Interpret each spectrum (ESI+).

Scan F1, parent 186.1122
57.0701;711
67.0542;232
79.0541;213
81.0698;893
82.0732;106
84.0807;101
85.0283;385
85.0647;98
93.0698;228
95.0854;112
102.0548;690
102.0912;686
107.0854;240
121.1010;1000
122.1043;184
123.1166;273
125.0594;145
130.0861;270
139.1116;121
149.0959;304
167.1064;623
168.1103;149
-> Precursor loses C5H7NO3 to 57.0701. Likely formula C9H15NO3 ([M+H]+, ion C9H16NO3+). A better scan would help confirm this. Retention 2.8 min.

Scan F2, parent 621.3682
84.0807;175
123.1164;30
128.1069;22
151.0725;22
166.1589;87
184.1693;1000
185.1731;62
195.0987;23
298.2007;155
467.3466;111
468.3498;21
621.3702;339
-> Fragments with one fitting formula: 166.1589 C11H20N+, 84.0807 C5H10N+. Possible markers: 84.0807 (lysine or pipecolate immonium). Retention 2.8 min.

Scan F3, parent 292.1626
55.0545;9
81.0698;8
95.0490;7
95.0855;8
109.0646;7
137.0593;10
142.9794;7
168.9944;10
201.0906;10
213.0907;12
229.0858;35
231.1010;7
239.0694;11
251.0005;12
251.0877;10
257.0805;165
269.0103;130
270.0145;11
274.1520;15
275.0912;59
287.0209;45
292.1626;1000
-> Tentative composition C13H23N3NaO3+. This ion alone may not settle the call. Retention 2.7 min.

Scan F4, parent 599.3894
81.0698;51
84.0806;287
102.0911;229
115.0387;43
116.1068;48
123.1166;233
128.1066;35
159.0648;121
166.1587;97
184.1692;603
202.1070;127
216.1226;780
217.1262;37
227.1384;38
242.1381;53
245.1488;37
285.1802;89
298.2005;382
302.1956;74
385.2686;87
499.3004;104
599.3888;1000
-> Tentative composition C31H55N2O9+. Retention 2.8 min.

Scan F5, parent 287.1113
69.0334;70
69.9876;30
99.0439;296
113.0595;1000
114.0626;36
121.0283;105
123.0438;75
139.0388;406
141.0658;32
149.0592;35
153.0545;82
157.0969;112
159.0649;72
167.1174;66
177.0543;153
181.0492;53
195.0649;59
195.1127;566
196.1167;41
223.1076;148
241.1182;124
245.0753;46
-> Likely formula C13H18O7 ([M+H]+, ion C13H19O7+). Retention 2.8 min.

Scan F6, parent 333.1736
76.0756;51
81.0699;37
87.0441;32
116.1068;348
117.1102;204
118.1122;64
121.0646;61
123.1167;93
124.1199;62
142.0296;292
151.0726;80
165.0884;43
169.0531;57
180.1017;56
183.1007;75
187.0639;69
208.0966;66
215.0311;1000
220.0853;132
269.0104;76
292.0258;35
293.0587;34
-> Fragments with one fitting formula: 123.1167 C9H15+, 121.0646 C8H9O+, 116.1068 C6H14NO+, 76.0756 C3H10NO+. Retention 2.8 min.

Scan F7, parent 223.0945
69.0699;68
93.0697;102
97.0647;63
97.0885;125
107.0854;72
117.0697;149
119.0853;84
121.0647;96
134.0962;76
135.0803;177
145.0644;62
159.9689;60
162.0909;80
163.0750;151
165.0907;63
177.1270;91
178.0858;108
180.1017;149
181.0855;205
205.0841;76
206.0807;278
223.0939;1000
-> Precursor loses H2O to 205.0841. Likely formula C10H16O4 ([M+Na]+, ion C10H16NaO4+). Retention 2.8 min.

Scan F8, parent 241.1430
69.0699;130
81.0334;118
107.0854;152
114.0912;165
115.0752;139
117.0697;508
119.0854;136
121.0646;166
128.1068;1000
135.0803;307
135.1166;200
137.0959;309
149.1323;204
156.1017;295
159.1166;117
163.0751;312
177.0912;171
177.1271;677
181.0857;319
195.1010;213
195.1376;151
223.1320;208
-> Precursor loses H2O to 223.1320, CH2O2 to 195.1376, C2H6O to 195.1010, CH2O2 + H2O to 177.1271. Fragments with one fitting formula: 149.1323 C11H17+, 137.0959 C9H13O+, 135.1166 C10H15+, 135.0803 C9H11O+, 121.0646 C8H9O+, 119.0854 C9H11+, 115.0752 C6H11O2+, 107.0854 C8H11+. Retention 2.7 min.

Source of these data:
Sample origin: Alternaria
Acquired on: Q Exactive
Preparation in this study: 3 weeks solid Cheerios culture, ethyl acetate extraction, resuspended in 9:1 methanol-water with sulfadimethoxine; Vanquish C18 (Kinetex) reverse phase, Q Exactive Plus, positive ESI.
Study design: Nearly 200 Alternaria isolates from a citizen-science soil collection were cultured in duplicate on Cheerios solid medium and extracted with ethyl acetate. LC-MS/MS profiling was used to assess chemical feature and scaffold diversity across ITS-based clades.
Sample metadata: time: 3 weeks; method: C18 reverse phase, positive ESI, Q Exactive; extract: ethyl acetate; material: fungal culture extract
Project: Chemical and Genetic Fungal Diversity
Repository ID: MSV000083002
